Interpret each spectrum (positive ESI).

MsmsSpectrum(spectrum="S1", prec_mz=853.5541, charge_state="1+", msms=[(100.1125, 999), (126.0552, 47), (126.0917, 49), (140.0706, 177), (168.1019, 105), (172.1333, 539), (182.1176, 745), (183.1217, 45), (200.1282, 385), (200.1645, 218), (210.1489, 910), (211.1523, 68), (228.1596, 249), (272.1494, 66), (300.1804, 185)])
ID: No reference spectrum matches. No confident formula. Small ions: 172.1333 C9H18NO2+, 140.0706 C7H10NO2+, 100.1125 C6H14N+. Elutes at 417 s.

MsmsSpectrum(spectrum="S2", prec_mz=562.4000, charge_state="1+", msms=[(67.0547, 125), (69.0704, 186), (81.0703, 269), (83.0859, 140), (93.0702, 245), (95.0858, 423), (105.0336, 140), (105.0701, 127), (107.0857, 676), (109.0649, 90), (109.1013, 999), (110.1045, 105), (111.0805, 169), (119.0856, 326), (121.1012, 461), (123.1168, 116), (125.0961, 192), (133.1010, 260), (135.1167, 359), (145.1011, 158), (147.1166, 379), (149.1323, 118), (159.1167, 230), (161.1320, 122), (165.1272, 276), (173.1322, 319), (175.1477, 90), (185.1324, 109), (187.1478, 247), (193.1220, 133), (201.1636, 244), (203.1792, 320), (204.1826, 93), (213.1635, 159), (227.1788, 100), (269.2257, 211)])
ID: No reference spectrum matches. No confident formula. Small ions: 173.1322 C13H17+, 119.0856 C9H11+, 109.1013 C8H13+, 107.0857 C8H11+, 95.0858 C7H11+. Elutes at 427 s.

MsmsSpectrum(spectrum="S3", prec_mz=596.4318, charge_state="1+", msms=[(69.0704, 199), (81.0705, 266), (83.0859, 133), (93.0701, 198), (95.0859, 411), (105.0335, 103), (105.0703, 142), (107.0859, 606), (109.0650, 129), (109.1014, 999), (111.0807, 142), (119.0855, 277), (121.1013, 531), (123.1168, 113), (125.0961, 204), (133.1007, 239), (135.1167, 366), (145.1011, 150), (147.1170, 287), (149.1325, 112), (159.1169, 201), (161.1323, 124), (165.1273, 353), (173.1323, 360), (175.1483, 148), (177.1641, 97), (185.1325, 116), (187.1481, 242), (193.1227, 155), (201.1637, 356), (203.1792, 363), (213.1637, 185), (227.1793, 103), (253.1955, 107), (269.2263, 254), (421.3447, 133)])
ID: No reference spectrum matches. No confident formula. Small ions: 173.1323 C13H17+, 165.1273 C11H17O+, 109.1014 C8H13+, 107.0859 C8H11+, 95.0859 C7H11+. Elutes at 428 s.

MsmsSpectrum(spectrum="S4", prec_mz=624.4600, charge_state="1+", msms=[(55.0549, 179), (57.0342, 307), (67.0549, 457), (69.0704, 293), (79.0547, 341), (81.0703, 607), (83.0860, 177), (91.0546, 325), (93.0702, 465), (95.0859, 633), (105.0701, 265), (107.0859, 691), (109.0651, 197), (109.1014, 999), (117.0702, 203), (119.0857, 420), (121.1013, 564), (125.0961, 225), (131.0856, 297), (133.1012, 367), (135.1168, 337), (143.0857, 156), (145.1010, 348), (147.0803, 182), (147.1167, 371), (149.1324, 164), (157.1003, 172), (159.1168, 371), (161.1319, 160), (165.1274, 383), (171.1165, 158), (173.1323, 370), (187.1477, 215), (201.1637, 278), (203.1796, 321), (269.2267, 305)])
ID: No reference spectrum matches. No confident formula. Small ions: 109.1014 C8H13+, 107.0859 C8H11+, 95.0859 C7H11+, 93.0702 C7H9+, 81.0703 C6H9+. Elutes at 428 s.

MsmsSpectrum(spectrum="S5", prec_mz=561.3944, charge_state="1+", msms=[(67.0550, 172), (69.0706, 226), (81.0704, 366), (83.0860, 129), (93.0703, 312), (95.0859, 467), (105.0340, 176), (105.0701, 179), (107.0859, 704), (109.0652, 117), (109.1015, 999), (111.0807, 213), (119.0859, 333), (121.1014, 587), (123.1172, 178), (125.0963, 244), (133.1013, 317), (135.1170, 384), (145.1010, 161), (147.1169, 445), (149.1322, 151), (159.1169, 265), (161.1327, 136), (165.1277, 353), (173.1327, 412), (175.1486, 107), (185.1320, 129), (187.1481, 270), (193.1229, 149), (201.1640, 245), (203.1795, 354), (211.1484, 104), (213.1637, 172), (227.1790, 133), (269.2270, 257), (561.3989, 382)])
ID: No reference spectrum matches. No confident formula. Small ions: 173.1327 C13H17+, 109.1015 C8H13+, 107.0859 C8H11+, 95.0859 C7H11+, 81.0704 C6H9+. Elutes at 430 s.

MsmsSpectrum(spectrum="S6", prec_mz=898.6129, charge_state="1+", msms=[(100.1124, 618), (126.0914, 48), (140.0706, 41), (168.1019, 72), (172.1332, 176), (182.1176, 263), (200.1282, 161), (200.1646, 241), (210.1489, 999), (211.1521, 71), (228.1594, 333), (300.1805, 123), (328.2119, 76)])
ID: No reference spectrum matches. No confident formula. Small ions: 172.1332 C9H18NO2+, 100.1124 C6H14N+. Elutes at 436 s.

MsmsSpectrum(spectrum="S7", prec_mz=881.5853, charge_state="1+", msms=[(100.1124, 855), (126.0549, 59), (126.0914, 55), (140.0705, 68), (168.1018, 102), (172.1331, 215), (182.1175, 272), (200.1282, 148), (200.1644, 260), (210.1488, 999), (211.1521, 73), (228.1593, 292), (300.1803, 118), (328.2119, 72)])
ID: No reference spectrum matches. No confident formula. Small ions: 172.1331 C9H18NO2+, 140.0705 C7H10NO2+, 126.0914 C7H12NO+, 126.0549 C6H8NO2+, 100.1124 C6H14N+. Elutes at 436 s.

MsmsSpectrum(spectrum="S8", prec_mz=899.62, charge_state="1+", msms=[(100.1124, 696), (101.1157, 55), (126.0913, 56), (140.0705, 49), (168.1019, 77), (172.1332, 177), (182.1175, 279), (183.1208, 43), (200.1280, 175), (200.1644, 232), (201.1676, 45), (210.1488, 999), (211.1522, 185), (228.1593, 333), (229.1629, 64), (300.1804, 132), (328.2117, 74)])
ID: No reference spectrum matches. No confident formula. Small ions: 172.1332 C9H18NO2+, 126.0913 C7H12NO+, 100.1124 C6H14N+. Elutes at 436 s.

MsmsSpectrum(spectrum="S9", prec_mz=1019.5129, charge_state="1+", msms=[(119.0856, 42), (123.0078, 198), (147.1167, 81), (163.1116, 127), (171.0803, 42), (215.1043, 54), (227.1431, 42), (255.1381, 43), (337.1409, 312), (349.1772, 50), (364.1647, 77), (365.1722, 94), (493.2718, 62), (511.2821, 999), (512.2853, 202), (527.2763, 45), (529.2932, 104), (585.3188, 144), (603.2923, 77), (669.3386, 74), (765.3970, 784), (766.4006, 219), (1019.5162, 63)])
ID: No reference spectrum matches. No confident formula. Small ions: 163.1116 C11H15O+. Elutes at 438 s.

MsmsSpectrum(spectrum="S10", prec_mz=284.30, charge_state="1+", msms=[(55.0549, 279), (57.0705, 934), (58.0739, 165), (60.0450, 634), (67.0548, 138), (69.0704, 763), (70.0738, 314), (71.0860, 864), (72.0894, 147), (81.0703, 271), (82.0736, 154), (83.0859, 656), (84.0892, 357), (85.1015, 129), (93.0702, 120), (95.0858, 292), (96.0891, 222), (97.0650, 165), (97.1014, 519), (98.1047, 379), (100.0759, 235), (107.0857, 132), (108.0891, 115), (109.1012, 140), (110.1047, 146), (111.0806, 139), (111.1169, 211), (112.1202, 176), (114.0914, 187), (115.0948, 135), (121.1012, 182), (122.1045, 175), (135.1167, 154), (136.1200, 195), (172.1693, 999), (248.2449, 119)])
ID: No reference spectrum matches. No confident formula. Small ions: 83.0859 C6H11+, 71.0860 C5H11+, 69.0704 C5H9+, 60.0450 C2H6NO+, 57.0705 C4H9+. Elutes at 439 s.

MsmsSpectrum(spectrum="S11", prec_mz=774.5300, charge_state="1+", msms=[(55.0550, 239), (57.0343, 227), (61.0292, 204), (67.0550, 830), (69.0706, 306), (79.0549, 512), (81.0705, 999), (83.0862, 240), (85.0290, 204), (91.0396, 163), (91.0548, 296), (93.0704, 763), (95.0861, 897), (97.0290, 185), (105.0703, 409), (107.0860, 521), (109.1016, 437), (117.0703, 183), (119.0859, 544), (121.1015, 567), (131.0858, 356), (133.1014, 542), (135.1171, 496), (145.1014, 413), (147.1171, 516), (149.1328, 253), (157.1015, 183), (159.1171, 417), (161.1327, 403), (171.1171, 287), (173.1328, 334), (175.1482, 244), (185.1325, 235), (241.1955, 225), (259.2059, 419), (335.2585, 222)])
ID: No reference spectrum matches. No confident formula. Small ions: 119.0859 C9H11+, 107.0860 C8H11+, 95.0861 C7H11+, 93.0704 C7H9+, 81.0705 C6H9+. Elutes at 448 s.

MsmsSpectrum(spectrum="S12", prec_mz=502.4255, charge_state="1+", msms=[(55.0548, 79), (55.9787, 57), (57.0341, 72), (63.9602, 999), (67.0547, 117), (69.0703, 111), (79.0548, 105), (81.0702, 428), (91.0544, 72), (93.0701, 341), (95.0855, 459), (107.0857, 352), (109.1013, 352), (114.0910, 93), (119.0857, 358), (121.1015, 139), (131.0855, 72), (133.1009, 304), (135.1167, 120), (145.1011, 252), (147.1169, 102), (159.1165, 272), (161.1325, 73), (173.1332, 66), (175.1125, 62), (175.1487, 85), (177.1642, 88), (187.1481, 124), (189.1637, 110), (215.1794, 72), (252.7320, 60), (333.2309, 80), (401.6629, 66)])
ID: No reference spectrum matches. No confident formula. Small ions: 119.0857 C9H11+, 109.1013 C8H13+, 107.0857 C8H11+, 95.0855 C7H11+, 81.0702 C6H9+. Elutes at 451 s.

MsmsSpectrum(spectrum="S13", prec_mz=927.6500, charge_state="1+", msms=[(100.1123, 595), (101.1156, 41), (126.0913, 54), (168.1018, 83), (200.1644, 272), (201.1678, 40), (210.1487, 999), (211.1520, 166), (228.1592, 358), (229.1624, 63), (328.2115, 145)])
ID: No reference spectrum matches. No confident formula. Small ions: 126.0913 C7H12NO+, 100.1123 C6H14N+. Elutes at 453 s.

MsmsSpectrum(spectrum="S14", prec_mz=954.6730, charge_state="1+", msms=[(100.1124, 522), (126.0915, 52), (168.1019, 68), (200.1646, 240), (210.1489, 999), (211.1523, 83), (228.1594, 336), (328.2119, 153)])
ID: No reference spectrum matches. No confident formula. Small ions: 126.0915 C7H12NO+, 100.1124 C6H14N+. Elutes at 453 s.

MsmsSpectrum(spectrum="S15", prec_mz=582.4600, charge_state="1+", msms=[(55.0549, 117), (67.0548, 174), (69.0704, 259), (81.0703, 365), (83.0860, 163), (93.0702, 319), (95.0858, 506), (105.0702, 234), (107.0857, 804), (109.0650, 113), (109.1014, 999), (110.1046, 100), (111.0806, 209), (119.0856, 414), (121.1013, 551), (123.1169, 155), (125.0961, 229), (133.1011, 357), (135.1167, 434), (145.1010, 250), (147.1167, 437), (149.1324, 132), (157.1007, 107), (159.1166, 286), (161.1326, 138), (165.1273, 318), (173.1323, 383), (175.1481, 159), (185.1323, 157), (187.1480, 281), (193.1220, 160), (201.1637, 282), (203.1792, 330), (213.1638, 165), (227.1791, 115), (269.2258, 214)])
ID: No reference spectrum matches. No confident formula. Small ions: 173.1323 C13H17+, 119.0856 C9H11+, 109.1014 C8H13+, 107.0857 C8H11+, 95.0858 C7H11+. Elutes at 462 s.

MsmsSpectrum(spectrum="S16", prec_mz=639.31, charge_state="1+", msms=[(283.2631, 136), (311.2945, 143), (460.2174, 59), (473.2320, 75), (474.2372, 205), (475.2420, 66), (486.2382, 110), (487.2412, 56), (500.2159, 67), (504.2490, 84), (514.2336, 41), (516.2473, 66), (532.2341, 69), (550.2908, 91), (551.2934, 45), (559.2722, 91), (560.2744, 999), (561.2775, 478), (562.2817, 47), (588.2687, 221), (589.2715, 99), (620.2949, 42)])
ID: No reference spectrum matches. No confident formula. Elutes at 485 s.

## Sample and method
Species: Euphorbiaceae
Acquired on: Q-Exactive Plus
Preparation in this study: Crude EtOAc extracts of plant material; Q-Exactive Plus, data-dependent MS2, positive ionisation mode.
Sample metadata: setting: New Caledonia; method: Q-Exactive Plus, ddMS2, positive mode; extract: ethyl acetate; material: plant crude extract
Study: New Caledonian Euphorbiaceae part1
Tags: euphorbiaceae, new-caledonia
